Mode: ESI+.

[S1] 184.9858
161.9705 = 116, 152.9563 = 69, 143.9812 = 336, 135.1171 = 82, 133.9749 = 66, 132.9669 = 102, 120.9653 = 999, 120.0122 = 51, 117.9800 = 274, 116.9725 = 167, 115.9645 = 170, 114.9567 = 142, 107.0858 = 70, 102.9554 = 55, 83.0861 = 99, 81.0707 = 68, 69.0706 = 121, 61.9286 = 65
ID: Likely inorganic or metal-containing ion. This scan alone may not settle the call. Estimated probability 0.78. Elutes at 6.2 min.

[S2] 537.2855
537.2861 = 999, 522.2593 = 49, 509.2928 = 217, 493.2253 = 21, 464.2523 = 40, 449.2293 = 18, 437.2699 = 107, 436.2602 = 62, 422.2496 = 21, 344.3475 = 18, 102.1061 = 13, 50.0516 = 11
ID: Likely formula C33H36N4O3 ([M+H]+, ion C33H37N4O3+). Likely class: Tetrapyrroles and derivatives. Estimated probability 0.71. Elutes at 6.4 min.
Annotated peaks: 537.2861: C33H37N4O3+ precursor; 509.2928: C32H37N4O2+ (loss of CO); 493.2253: C30H29N4O3+ (loss of C3H8); 437.2699: C29H33N4+; 422.2496: C30H32NO+
Candidates for C33H36N4O3 [M+H]+, with the chance of each: C=Cc1c(C)c2[nH]c1=CC1=NC(=Cc3[nH]c4c(c3C)C(=O)OC(=O)C4C3N=C(C=2)C(C)C3CCC)C(CC)=C1C 0.13; C=Cc1c(C)c2cc3nc(c(C)c4nc(cc5[nH]c(cc1[nH]2)c(C)c5CC)C(C)=C4)C(CCC(=O)OC=O)C3C 0.10; C=Cc1c2[nH]c(c1C)C=C1NC(=C3CC(=O)OC(=O)c4c3[nH]c(c4C)C=c3[nH]c(c(C)c3CC)=C2)C(CC)C1C 0.04; none of these 0.73

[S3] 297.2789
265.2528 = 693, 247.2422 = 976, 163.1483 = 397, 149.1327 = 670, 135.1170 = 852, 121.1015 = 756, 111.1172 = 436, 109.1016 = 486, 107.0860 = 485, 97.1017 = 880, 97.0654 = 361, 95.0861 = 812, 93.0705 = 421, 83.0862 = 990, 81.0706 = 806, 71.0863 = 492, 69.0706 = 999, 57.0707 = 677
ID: A weak lead: FA 18:1 methyl ester, C19H36O2, [M+H]+. Estimated probability 0.65. Elutes at 6.5 min.
Annotated peaks: 265.2528: C18H33O+ (loss of CH4O); 247.2422: C18H31+ (loss of CH6O2); 163.1483: C12H19+; 149.1327: C11H17+; 135.1170: C10H15+; 121.1015: C9H13+; 111.1172: C8H15+; 109.1016: C8H13+; 107.0860: C8H11+; 97.1017: C7H13+; 97.0654: C6H9O+; 95.0861: C7H11+; 93.0705: C7H9+; 83.0862: C6H11+; 81.0706: C6H9+; 71.0863: C5H11+; 69.0706: C5H9+; 57.0707: C4H9+

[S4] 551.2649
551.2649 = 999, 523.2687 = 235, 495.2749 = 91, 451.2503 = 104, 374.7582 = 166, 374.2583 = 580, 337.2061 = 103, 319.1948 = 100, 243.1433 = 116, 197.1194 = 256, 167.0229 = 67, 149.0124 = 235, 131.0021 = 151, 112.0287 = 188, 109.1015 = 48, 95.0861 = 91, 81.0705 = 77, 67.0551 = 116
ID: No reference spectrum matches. No confident formula. By mass alone: 109.1015 C8H13+, 95.0861 C7H11+, 81.0705 C6H9+, 67.0551 C5H7+. Elutes at 6.0 min.

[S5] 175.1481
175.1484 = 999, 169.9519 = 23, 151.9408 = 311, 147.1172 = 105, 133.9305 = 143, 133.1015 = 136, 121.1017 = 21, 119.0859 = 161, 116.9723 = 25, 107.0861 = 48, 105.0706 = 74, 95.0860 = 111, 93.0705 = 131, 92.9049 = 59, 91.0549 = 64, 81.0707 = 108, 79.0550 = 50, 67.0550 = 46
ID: Composition C13H19+; not identified further. Estimated probability 1.00. Elutes at 6.1 min.
Annotated peaks: 175.1484: C13H19+ precursor; 147.1172: C11H15+ (loss of C2H4); 133.1015: C10H13+ (loss of C3H6); 121.1017: C9H13+ (loss of C4H6); 119.0859: C9H11+ (loss of C4H8); 107.0861: C8H11+ (loss of C5H8); 105.0706: C8H9+ (loss of C5H10); 95.0860: C7H11+ (loss of C6H8); 93.0705: C7H9+ (loss of C6H10); 91.0549: C7H7+ (loss of C6H12); 81.0707: C6H9+ (loss of C7H10); 79.0550: C6H7+ (loss of C7H12); 67.0550: C5H7+

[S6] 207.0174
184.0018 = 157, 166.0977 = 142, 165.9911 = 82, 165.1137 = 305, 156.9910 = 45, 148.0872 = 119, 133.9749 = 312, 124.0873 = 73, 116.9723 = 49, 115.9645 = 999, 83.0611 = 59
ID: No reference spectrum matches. No confident formula. By mass alone: 83.0611 C4H7N2+. Elutes at 6.1 min.

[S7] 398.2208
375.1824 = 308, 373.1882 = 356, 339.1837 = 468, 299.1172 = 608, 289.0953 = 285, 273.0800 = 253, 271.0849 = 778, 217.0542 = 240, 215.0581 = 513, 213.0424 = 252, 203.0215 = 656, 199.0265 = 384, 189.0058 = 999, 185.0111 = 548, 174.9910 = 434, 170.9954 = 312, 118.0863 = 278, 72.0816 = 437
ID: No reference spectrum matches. Tentative formulas, best first: C17H36NO7S+, score 0.13. By mass alone: 118.0863 C5H12NO2+, 72.0816 C4H10N+. Elutes at 5.8 min.

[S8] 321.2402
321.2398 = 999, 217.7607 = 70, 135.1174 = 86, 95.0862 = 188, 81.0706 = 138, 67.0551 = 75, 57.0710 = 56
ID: Likely formula C18H34O3 ([M+Na]+, ion C18H34NaO3+). This ion alone may not settle the call. Estimated probability 0.75. Elutes at 6.5 min.
Annotated peaks: 321.2398: C18H34NaO3+ precursor; 135.1174: C10H15+; 95.0862: C7H11+; 81.0706: C6H9+; 67.0551: C5H7+; 57.0710: C4H9+

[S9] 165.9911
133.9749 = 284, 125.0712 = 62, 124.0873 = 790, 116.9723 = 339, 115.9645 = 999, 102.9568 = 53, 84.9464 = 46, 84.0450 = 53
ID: Likely inorganic or metal-containing ion. Estimated probability 0.80. Elutes at 6.6 min.

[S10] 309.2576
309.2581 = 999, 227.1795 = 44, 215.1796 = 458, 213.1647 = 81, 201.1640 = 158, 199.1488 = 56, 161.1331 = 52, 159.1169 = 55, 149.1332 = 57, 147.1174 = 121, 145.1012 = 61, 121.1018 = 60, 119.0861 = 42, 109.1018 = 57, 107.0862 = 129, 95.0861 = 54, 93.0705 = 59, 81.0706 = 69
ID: Best ion formula, uncertain: C23H33+. Estimated probability 0.78. Elutes at 5.9 min.
Annotated peaks: 309.2581: C23H33+ precursor; 227.1795: C17H23+ (loss of C6H10); 215.1796: C16H23+ (loss of C7H10); 213.1647: C16H21+ (loss of C7H12); 201.1640: C15H21+; 199.1488: C15H19+; 161.1331: C12H17+; 159.1169: C12H15+; 149.1332: C11H17+; 147.1174: C11H15+; 145.1012: C11H13+; 121.1018: C9H13+; 119.0861: C9H11+; 109.1018: C8H13+; 107.0862: C8H11+; 95.0861: C7H11+; 93.0705: C7H9+; 81.0706: C6H9+

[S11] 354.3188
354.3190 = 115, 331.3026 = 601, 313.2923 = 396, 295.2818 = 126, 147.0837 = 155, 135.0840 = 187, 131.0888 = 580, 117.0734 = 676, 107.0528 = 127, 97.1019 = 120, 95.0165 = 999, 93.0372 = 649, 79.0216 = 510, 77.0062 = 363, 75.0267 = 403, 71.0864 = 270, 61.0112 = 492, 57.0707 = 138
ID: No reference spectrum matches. No confident formula. By mass alone: 97.1019 C7H13+, 71.0864 C5H11+, 57.0707 C4H9+. Elutes at 6.3 min.

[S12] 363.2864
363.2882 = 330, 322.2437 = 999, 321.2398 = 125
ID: Composition C21H40NaO3+; not identified further. This ion alone may not settle the call. Much of the strong signal is not assigned to this ion. Elutes at 5.9 min.

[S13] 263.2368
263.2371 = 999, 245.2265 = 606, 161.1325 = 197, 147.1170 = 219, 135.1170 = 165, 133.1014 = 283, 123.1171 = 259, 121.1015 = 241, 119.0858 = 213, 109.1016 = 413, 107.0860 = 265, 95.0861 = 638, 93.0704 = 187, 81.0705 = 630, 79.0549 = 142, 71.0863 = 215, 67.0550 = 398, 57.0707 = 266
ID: Composition C18H31O+; not identified further. Estimated probability 1.00. Elutes at 5.9 min.
Annotated peaks: 263.2371: C18H31O+ precursor; 245.2265: C18H29+ (loss of H2O); 161.1325: C12H17+; 147.1170: C11H15+; 135.1170: C10H15+; 133.1014: C10H13+; 123.1171: C9H15+; 121.1015: C9H13+; 119.0858: C9H11+; 109.1016: C8H13+; 107.0860: C8H11+; 95.0861: C7H11+; 93.0704: C7H9+; 81.0705: C6H9+; 79.0549: C6H7+; 71.0863: C5H11+; 67.0550: C5H7+; 57.0707: C4H9+

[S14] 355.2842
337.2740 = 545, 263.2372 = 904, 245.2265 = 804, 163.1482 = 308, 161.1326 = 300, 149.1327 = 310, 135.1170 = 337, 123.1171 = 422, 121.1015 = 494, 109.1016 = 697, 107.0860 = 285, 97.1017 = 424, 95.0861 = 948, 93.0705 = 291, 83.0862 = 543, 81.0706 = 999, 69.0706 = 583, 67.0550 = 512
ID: Likely formula C21H38O4 ([M+H]+, ion C21H39O4+). Estimated probability 0.97. Elutes at 6.0 min.
Annotated peaks: 337.2740: C21H37O3+ (loss of H2O); 263.2372: C18H31O+ (loss of C3H8O3); 245.2265: C18H29+; 163.1482: C12H19+; 161.1326: C12H17+; 149.1327: C11H17+; 135.1170: C10H15+; 123.1171: C9H15+; 121.1015: C9H13+; 109.1016: C8H13+; 107.0860: C8H11+; 97.1017: C7H13+; 95.0861: C7H11+; 93.0705: C7H9+; 83.0862: C6H11+; 81.0706: C6H9+; 69.0706: C5H9+; 67.0550: C5H7+

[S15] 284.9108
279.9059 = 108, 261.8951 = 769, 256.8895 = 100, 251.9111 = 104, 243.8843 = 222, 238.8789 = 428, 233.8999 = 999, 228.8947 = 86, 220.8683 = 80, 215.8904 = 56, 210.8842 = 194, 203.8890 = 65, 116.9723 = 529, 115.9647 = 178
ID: Likely inorganic or metal-containing ion. Estimated probability 0.80. Elutes at 6.5 min.

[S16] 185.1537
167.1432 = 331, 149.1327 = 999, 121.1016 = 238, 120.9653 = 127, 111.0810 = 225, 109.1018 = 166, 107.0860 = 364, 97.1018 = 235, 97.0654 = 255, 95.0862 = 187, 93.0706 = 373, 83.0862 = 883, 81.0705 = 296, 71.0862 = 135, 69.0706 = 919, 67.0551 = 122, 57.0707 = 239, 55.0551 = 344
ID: Likely delta-Undecalactone, CCCCCCC1CCCC(=O)O1 or a close isomer (C11H20O2, [M+H]+). Estimated probability 0.80. Elutes at 5.8 min.
Annotated peaks: 167.1432: C11H19O+ (loss of H2O); 149.1327: C11H17+ (loss of 2 H2O); 121.1016: C9H13+ (loss of C2H8O2); 111.0810: C7H11O+ (loss of C4H10O); 109.1018: C8H13+ (loss of C3H8O2); 107.0860: C8H11+ (loss of C3H10O2); 97.1018: C7H13+ (loss of C4H8O2); 97.0654: C6H9O+ (loss of C5H12O); 95.0862: C7H11+ (loss of C4H10O2); 93.0706: C7H9+ (loss of C4H12O2); 83.0862: C6H11+; 81.0705: C6H9+; 71.0862: C5H11+; 69.0706: C5H9+; 67.0551: C5H7+; 57.0707: C4H9+; 55.0551: C4H7+
Candidates, with the chance of each: delta-Undecalactone, CCCCCCC1CCCC(=O)O1 as [M+H]+ 0.18; 11-hydroxyundecanoic acid, O=C(O)CCCCCCCCCCO as [M+H-H2O]+ 0.06; CCCCCCC1(C)CCC(=O)O1 as [M+H]+ 0.04; none of these 0.72

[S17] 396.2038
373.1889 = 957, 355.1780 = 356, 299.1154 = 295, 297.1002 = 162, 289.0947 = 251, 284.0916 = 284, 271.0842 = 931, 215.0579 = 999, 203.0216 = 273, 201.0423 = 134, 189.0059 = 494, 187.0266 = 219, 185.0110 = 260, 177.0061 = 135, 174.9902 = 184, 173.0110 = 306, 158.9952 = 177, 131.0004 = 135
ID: Likely metal adduct ion. Estimated probability 0.60. Elutes at 5.9 min.

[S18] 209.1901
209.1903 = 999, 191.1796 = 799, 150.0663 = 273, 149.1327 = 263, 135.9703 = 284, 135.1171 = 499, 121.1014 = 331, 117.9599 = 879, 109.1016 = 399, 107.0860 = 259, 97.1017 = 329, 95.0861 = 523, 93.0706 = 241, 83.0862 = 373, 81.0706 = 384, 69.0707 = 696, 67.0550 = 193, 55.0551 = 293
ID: Composition C14H25O+; not identified further. Estimated probability 1.00. Elutes at 5.8 min.
Annotated peaks: 209.1903: C14H25O+ precursor; 191.1796: C14H23+ (loss of H2O); 149.1327: C11H17+ (loss of C3H8O); 135.1171: C10H15+ (loss of C4H10O); 121.1014: C9H13+ (loss of C5H12O); 109.1016: C8H13+; 107.0860: C8H11+; 97.1017: C7H13+; 95.0861: C7H11+; 93.0706: C7H9+; 83.0862: C6H11+; 81.0706: C6H9+; 69.0707: C5H9+; 67.0550: C5H7+; 55.0551: C4H7+

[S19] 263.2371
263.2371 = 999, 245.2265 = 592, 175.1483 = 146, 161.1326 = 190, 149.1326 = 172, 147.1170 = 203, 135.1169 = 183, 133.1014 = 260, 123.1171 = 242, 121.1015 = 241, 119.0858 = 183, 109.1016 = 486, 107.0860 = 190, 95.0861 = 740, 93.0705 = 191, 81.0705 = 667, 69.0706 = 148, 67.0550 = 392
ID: Composition C18H31O+; not identified further. Likely class: Fatty Acyls. Estimated probability 1.00. Elutes at 6.4 min.
Annotated peaks: 263.2371: C18H31O+ precursor; 245.2265: C18H29+ (loss of H2O); 175.1483: C13H19+ (loss of C5H12O); 161.1326: C12H17+; 149.1326: C11H17+; 147.1170: C11H15+; 135.1169: C10H15+; 133.1014: C10H13+; 123.1171: C9H15+; 121.1015: C9H13+; 119.0858: C9H11+; 109.1016: C8H13+; 107.0860: C8H11+; 95.0861: C7H11+; 93.0705: C7H9+; 81.0705: C6H9+; 69.0706: C5H9+; 67.0550: C5H7+

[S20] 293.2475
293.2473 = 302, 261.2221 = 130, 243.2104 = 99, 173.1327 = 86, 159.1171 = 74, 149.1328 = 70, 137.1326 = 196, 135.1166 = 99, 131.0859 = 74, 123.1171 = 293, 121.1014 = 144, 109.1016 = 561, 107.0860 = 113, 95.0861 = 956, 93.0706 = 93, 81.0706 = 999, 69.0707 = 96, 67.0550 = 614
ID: A weak lead: FA 18:3 methyl ester, C19H32O2, [M+H]+. Estimated probability 0.59. Elutes at 6.0 min.
Annotated peaks: 293.2473: C19H33O2+ precursor; 261.2221: C18H29O+ (loss of CH4O); 159.1171: C12H15+; 149.1328: C11H17+; 137.1326: C10H17+; 135.1166: C10H15+; 131.0859: C10H11+; 123.1171: C9H15+; 121.1014: C9H13+; 109.1016: C8H13+; 107.0860: C8H11+; 95.0861: C7H11+; 93.0706: C7H9+; 81.0706: C6H9+; 69.0707: C5H9+; 67.0550: C5H7+

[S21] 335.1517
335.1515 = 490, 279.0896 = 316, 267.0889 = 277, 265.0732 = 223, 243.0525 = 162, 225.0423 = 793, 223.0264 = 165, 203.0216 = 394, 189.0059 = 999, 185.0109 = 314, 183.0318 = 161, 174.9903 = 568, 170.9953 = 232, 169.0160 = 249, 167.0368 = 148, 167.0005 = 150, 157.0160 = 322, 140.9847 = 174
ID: Likely nickel adduct ion: NiC16H27N3O+. Estimated probability 0.84. Elutes at 6.2 min.

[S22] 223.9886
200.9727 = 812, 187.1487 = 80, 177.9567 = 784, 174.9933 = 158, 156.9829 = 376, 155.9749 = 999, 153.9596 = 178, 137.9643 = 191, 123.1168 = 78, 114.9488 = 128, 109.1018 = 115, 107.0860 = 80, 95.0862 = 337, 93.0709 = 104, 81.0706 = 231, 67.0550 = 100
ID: Likely inorganic or metal-containing ion. Estimated probability 0.80. Elutes at 6.3 min.

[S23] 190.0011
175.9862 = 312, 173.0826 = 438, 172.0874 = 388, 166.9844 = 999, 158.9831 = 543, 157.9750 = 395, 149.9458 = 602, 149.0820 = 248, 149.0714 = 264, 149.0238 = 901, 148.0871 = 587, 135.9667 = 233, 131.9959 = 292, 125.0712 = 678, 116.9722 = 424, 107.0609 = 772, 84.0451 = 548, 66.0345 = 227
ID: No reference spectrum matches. No confident formula. Losses from the precursor: CH4O to 157.9750. Elutes at 6.3 min.

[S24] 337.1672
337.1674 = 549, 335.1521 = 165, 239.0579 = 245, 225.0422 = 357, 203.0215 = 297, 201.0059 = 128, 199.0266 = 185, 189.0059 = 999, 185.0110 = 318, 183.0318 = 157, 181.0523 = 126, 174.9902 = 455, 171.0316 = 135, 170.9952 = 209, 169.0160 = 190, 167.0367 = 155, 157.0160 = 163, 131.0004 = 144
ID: Likely metal adduct ion. Estimated probability 0.88. Elutes at 6.5 min.

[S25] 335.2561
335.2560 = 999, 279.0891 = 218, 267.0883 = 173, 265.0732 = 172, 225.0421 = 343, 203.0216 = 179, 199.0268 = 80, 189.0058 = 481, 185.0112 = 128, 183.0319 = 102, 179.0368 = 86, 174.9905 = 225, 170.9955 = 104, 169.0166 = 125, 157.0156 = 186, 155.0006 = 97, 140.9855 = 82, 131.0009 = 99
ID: Composition C19H36NaO3+; not identified further. This ion alone may not settle the call. Much of the strong signal is not assigned to this ion. Elutes at 6.3 min.

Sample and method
Species: Homo sapiens
Acquired on: Q Exactive
Sample metadata: treatment: anti-inflammatory diet; method: C18 reverse phase, ESI positive, Q Exactive; material: feces; clinical group: rheumatoid arthritis; extract: methanol-water (1:1); time: visit T2
Data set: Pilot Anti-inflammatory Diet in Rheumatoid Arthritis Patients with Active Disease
Tags: rheumatoid arthritis, diet
Accession: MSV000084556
